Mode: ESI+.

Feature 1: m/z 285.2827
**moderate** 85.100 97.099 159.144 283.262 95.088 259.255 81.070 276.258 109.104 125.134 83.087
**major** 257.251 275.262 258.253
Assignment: Tentatively ethyl hexadecanoate, CCCCCCCCCCCCCCCC(=O)OCC or a related isomer (C18H36O2, [M+H]+). This scan alone may not settle the call. Estimated probability 0.50. Retention 900 s.
Possible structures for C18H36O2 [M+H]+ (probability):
ethyl hexadecanoate, CCCCCCCCCCCCCCCC(=O)OCC: 0.50
stearic acid, CCCCCCCCCCCCCCCCCC(=O)O: 0.08
other: 0.42
Peak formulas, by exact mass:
257.251 = C16H33O2+
125.134 = C9H17+
95.088 = C7H11+
85.100 = C6H13+
83.087 = C6H11+
81.070 = C6H9+

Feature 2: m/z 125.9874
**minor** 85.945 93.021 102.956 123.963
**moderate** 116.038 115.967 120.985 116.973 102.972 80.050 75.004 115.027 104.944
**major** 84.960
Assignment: Reads as calcium adduct ion (CaC3H4NO2+). Estimated probability 0.59. Retention 896 s.

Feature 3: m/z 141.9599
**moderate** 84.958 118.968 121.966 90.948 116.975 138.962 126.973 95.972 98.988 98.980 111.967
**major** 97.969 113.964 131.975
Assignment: Likely inorganic or metal-containing ion. This scan alone may not settle the call. Estimated probability 0.78. Retention 897 s.

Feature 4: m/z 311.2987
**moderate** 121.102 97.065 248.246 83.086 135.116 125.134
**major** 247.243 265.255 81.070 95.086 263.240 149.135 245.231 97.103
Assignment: Probably FA 18:1 ethyl ester, C20H38O2, as [M+H]+. This scan alone may not settle the call. Estimated probability 0.71. Retention 899 s.
Peak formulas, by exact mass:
265.255 = C18H33O+
263.240 = C18H31O+
247.243 = C18H31+
149.135 = C11H17+
135.116 = C10H15+
125.134 = C9H17+
121.102 = C9H13+
97.103 = C7H13+
97.065 = C6H9O+
95.086 = C7H11+
83.086 = C6H11+
81.070 = C6H9+

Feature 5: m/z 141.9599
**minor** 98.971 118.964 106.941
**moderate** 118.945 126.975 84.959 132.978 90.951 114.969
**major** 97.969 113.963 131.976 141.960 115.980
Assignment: Likely inorganic or metal-containing ion. Estimated probability 0.80. Retention 896 s.

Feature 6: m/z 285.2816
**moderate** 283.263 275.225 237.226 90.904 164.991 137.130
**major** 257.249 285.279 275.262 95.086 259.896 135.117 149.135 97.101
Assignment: Ion formula C18H37O2+; adduct and structure open. This scan alone may not settle the call. Retention 901 s.

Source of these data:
Species: Mus musculus
MS platform: maXis
Study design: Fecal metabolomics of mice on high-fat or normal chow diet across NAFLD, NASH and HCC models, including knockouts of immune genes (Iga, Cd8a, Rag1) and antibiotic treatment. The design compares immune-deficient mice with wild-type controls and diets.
Antibiotics: none
Health: obese, CD8KO
Material: feces
Genotype: Cd8a knockout
Extract: ethanol-water (9:1)
Time: 11 months
Method: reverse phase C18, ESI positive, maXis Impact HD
Strain: C57Bl/6
Treatment: high-fat diet
Data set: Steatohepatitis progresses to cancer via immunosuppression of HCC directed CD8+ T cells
